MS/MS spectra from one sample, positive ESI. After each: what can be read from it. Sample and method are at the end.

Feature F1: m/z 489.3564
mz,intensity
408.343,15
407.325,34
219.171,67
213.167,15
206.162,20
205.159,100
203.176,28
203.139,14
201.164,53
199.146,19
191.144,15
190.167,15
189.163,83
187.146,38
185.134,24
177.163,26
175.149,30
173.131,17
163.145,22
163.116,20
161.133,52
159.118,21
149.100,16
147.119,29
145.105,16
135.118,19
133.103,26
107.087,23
Ion formula probably C30H49O5+. This ion alone may not settle the call. Observed at 5.3 min.
Peaks:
- m/z 205.159 C14H21O+
- m/z 201.164 C15H21+
- m/z 199.146 C15H19+
- m/z 191.144 C13H19O+
- m/z 189.163 C14H21+
- m/z 185.134 C14H17+
- m/z 177.163 C13H21+
- m/z 175.149 C13H19+
- m/z 173.131 C13H17+
- m/z 161.133 C12H17+
- m/z 159.118 C12H15+

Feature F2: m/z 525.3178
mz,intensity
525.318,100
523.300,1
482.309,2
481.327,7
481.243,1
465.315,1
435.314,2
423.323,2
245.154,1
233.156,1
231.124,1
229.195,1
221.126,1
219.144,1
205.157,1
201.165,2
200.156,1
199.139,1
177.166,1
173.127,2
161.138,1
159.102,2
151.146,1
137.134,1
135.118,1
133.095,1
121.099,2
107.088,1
Ion formula probably C30H46NaO6+. Observed at 5.3 min.

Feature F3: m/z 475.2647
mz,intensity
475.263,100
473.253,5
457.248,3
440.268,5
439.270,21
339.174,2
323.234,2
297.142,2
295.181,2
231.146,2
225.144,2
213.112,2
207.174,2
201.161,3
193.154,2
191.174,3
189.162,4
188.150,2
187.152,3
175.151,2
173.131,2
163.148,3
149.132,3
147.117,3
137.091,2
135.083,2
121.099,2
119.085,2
Ion formula probably C25H40NaO7+. This ion alone may not settle the call. Observed at 5.5 min.
Peaks:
- m/z 475.263 C25H40NaO7+ precursor
- m/z 339.174 C16H28NaO6+
- m/z 225.144 C11H22NaO3+
- m/z 213.112 C11H17O4+
- m/z 207.174 C14H23O+
- m/z 163.148 C12H19+
- m/z 149.132 C11H17+
- m/z 147.117 C11H15+
- m/z 119.085 C9H11+

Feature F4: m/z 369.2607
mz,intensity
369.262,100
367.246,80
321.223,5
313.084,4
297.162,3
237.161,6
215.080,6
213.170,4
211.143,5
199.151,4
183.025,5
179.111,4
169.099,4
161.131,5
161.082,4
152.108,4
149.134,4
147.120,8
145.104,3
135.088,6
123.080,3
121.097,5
Ion formula probably C21H37O5+. This ion alone may not settle the call. Observed at 5.0 min.

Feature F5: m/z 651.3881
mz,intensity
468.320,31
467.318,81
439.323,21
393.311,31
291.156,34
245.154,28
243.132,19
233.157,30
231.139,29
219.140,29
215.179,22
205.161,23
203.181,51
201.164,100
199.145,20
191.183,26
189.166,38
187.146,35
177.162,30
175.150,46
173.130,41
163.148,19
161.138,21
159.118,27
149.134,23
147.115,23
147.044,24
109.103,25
By mass alone: 163.148 C12H19+. Observed at 5.6 min.

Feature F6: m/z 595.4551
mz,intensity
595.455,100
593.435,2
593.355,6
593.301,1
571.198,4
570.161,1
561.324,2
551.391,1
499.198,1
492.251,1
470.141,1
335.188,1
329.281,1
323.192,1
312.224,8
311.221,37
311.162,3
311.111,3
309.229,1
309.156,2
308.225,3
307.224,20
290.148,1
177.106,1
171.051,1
Ion formula probably C33H64NaO7+. This ion alone may not settle the call. Observed at 6.9 min.

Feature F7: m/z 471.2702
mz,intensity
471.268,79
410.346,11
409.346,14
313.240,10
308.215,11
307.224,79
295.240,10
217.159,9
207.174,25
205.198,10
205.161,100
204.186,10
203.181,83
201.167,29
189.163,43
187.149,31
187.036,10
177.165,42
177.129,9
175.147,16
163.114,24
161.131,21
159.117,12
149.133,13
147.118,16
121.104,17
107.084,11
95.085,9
By mass alone: 159.117 C12H15+, 149.133 C11H17+. Observed at 6.2 min.

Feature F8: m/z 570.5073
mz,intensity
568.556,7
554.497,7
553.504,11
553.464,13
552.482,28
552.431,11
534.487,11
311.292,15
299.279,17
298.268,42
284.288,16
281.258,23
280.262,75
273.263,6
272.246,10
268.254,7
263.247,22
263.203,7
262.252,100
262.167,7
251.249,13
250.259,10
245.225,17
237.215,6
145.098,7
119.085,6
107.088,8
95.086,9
Ion formula probably C34H68NO5+. Observed at 8.6 min.
Peaks:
- m/z 534.487 C34H64NO3+
- m/z 311.292 C20H39O2+
- m/z 280.262 C18H34NO+
- m/z 262.252 C18H32N+
- m/z 245.225 C18H29+
- m/z 119.085 C9H11+
- m/z 95.086 C7H11+

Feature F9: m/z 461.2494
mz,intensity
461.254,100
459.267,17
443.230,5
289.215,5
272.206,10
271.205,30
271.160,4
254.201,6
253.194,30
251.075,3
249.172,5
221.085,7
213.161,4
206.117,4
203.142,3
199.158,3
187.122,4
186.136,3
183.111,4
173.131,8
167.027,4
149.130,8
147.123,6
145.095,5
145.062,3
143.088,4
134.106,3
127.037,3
By mass alone: 147.123 C5H15N4O+, 145.095 C6H13N2O2+. Observed at 5.2 min.

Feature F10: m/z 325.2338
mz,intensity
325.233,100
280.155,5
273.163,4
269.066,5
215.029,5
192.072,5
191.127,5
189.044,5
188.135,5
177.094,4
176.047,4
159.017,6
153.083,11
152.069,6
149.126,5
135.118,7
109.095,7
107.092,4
Ion formula probably C19H33O4+. A better scan would help confirm this. Observed at 5.2 min.

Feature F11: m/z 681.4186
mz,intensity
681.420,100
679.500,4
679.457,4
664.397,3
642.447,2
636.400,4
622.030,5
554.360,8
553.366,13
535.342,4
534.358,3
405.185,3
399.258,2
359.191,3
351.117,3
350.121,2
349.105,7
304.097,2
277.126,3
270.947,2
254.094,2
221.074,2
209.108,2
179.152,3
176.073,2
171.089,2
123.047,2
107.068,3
[M+Na]+ of C36H58N4O7; a weak lead is Fusaristatin A, C=C1NC(=O)C(C)C(CCC(C)C(=O)C=CC(C)=CCCC(C)CCCCCC)OC(=O)C(CCC(N)=O)NC(=O)C(C)CNC1=O or something close to it. This ion alone may not settle the call. Observed at 6.5 min.
Peaks:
- m/z 681.420 C36H58N4NaO7+ precursor
- m/z 664.397 C36H55N3NaO7+
- m/z 636.400 C35H55N3NaO6+
- m/z 304.097 C19H14NO3+
- m/z 221.074 C5H14N2NaO6+
- m/z 209.108 C14H13N2+
- m/z 179.152 C9H20N2Na+
- m/z 171.089 C9H12N2Na+

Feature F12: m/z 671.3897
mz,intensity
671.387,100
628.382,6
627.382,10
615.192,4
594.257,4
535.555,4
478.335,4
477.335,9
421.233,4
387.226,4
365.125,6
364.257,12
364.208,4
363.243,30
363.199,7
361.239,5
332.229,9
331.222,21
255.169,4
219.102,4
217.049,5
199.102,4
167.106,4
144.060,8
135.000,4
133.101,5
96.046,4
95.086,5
Ion formula C40H56NaO7+; adduct and structure open. This ion alone may not settle the call. Observed at 7.1 min.

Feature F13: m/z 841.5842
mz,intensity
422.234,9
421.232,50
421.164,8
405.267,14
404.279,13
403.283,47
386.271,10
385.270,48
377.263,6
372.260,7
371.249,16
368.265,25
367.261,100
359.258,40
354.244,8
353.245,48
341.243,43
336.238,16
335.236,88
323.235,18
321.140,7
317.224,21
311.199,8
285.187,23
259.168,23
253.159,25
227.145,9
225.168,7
Ion formula probably C50H81O10+. This ion alone may not settle the call. Observed at 5.3 min.
Peaks:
- m/z 421.164 C25H25O6+
- m/z 405.267 C24H37O5+
- m/z 403.283 C25H39O4+
- m/z 385.270 C25H37O3+
- m/z 367.261 C25H35O2+
- m/z 359.258 C23H35O3+
- m/z 353.245 C24H33O2+
- m/z 335.236 C24H31O+
- m/z 323.235 C23H31O+
- m/z 317.224 C24H29+
- m/z 311.199 C21H27O2+
- m/z 285.187 C19H25O2+
- m/z 259.168 C17H23O2+
- m/z 253.159 C18H21O+

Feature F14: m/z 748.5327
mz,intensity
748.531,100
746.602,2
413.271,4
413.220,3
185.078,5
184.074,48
Ion formula probably C43H75NO7P+. Observed at 8.3 min.
Peaks:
- m/z 748.531 C43H75NO7P+ precursor
- m/z 413.271 C26H37O4+
- m/z 184.074 C5H15NO4P+

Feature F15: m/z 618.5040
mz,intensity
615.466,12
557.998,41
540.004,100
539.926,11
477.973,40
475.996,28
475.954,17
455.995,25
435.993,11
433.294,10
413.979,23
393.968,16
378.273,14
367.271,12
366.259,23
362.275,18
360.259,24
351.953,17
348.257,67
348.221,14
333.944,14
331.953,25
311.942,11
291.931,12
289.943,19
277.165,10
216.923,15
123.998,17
Ion formula probably C36H69NNaO5+. This ion alone may not settle the call. Much of the strong signal is not assigned to this ion. Observed at 8.8 min.

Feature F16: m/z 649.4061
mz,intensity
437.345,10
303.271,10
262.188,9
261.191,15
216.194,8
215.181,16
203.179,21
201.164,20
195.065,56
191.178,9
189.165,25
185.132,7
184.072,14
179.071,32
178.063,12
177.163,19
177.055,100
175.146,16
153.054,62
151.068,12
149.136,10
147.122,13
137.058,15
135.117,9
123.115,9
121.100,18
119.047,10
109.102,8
By mass alone: 135.117 C10H15+, 109.102 C8H13+. Observed at 6.4 min.

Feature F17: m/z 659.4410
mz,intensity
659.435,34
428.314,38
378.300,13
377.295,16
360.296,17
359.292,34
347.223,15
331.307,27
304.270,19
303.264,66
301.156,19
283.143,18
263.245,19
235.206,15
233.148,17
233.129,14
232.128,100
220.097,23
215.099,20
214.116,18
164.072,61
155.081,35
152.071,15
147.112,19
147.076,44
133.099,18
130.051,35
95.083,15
[M+H]+ of C36H58N4O7; a weak lead is Fusaristatin A, C=C1NC(=O)C(C)C(CCC(C)C(=O)C=CC(C)=CCCC(C)CCCCCC)OC(=O)C(CCC(N)=O)NC(=O)C(C)CNC1=O or something close to it. Observed at 6.5 min.
Peaks:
- m/z 659.435 C36H59N4O7+ precursor
- m/z 378.300 C23H40NO3+
- m/z 377.295 C26H37N2+
- m/z 331.307 C17H39N4O2+
- m/z 303.264 C16H35N2O3+
- m/z 283.143 C17H19N2O2+
- m/z 263.245 C12H31N4O2+
- m/z 235.206 C16H27O+
- m/z 233.148 C10H21N2O4+
- m/z 232.128 C9H18N3O4+
- m/z 220.097 C12H14NO3+
- m/z 215.099 C4H15N4O6+
- m/z 155.081 C7H11N2O2+
- m/z 152.071 C8H10NO2+
- m/z 147.112 C6H15N2O2+
- m/z 147.076 C5H11N2O3+
- m/z 130.051 C5H8NO3+
Ranked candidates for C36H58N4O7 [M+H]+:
- Fusaristatin A, C=C1NC(=O)C(C)C(CCC(C)C(=O)C=CC(C)=CCCC(C)CCCCCC)OC(=O)C(CCC(N)=O)NC(=O)C(C)CNC1=O (0.40)
- other (0.60)

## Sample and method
Source given for the study: animalia
Mass spectrometer: maXis
Preparation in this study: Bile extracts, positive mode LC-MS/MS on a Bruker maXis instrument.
Method: positive mode LC-MS/MS, maXis
Material: bile
Study: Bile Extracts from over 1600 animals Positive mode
